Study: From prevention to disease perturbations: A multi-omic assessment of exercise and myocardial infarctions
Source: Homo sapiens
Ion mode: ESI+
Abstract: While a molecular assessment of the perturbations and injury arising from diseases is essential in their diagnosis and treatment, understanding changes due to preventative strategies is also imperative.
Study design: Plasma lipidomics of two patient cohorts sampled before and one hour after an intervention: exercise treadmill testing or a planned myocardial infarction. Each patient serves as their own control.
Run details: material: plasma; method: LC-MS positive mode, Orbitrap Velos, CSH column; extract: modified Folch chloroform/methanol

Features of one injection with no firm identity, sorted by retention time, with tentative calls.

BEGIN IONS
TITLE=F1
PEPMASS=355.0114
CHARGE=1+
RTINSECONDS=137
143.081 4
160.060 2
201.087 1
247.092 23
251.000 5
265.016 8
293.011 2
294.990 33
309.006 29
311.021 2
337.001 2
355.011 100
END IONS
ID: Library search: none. Formula: undetermined. Mass differences fit CH2O2 to 309.006, C2H4O2 to 294.990. Low-mass fragments fit 143.081 C6H11N2O2+.

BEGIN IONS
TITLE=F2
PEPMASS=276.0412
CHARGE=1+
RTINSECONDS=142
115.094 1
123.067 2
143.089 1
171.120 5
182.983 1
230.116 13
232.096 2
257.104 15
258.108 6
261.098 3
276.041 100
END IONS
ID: Ion formula C10H11N3NaO3S+; adduct and structure open. Another ion of the same compound would help confirm this.

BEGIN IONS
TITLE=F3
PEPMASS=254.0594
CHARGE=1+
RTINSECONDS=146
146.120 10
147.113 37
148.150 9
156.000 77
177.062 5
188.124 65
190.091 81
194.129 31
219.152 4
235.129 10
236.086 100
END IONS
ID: Ion formula C10H12N3O3S+; adduct and structure open. This scan alone may not settle the call. Much of the strong signal is not assigned to this ion.

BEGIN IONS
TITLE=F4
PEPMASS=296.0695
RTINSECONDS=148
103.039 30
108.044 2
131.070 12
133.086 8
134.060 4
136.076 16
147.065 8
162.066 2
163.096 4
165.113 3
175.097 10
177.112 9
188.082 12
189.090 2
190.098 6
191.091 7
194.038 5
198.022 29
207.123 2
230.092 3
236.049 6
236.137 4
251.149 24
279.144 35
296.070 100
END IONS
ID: Ion formula C12H14N3O4S+; adduct and structure open. Class: Benzene and substituted derivatives. Confidence 1.00.

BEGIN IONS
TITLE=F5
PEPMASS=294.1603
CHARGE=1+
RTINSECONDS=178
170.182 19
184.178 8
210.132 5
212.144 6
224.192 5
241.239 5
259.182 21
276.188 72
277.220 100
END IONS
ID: Best ion formula, uncertain: C18H20N3O+. This scan alone may not settle the call. Much of the strong signal is not assigned to this ion.

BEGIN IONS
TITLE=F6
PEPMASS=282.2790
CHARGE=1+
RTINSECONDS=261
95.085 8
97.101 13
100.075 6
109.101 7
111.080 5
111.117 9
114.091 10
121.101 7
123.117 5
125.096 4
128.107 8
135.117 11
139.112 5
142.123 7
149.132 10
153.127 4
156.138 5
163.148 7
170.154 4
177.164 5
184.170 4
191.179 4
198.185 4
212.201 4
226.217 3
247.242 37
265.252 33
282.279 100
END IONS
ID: A weak lead: FA 18:1 amide, C18H35NO, [M+H]+. Confidence 0.61.

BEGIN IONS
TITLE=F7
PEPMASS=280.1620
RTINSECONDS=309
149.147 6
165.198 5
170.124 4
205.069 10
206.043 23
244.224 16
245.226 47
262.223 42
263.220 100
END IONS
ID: Best ion formula, uncertain: C16H23O4+. What was isolated is the M+1 isotope of that ion.

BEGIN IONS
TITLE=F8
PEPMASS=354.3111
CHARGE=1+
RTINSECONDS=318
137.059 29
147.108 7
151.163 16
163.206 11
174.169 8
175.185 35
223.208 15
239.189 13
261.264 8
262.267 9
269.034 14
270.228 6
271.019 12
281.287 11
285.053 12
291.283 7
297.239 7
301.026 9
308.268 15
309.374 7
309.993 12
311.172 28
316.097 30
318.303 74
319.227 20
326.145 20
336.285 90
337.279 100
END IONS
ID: Likely siloxane background ion. This scan alone may not settle the call. Confidence 0.93.

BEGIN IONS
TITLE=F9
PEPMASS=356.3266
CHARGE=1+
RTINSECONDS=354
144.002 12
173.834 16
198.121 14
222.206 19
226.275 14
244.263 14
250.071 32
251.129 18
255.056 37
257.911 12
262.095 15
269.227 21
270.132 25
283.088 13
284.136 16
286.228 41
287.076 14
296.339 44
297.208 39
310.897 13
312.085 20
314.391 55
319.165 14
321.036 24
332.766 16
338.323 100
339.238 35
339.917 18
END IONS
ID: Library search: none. Formula: undetermined.

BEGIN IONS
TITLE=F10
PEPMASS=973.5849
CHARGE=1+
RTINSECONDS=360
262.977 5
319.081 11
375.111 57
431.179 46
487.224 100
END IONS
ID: Best ion formula, uncertain: C58H87O8P2+. This scan alone may not settle the call.

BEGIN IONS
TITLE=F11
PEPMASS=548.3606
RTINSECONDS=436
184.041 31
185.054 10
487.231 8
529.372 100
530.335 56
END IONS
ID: Ion formula C28H53NO7P+; adduct and structure open. What was isolated is the M+2 isotope of that ion.

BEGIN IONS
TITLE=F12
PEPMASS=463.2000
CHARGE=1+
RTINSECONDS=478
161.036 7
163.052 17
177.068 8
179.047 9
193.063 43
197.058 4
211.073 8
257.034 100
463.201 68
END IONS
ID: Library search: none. Formula candidates: C21H37O7P2+ (score 0.36, explains 100%).

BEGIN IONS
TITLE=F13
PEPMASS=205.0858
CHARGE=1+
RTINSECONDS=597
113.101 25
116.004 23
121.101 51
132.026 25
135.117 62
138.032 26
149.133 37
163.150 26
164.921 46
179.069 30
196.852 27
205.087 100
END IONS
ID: Ion formula C12H13O3+; adduct and structure open. This scan alone may not settle the call.

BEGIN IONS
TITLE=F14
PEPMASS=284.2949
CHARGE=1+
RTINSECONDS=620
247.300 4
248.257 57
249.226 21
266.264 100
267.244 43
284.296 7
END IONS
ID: Best ion formula, uncertain: C18H38NO+. Much of the strong signal is not assigned to this ion.

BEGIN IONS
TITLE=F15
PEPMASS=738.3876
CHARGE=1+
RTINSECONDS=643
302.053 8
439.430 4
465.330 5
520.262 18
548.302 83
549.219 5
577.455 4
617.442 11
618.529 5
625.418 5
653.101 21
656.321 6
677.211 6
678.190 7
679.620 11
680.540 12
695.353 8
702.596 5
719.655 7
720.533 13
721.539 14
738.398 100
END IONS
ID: [M+K]+ of C42H57N3O6; best candidate, uncertain: Antioxidant TH-1790, Cc1cc(C(C)(C)C)c(O)c(C)c1Cn1c(=O)n(Cc2c(C)cc(C(C)(C)C)c(O)c2C)c(=O)n(Cc2c(C)cc(C(C)(C)C)c(O)c2C)c1=O. Another ion of the same compound would help confirm this. Confidence 0.56.
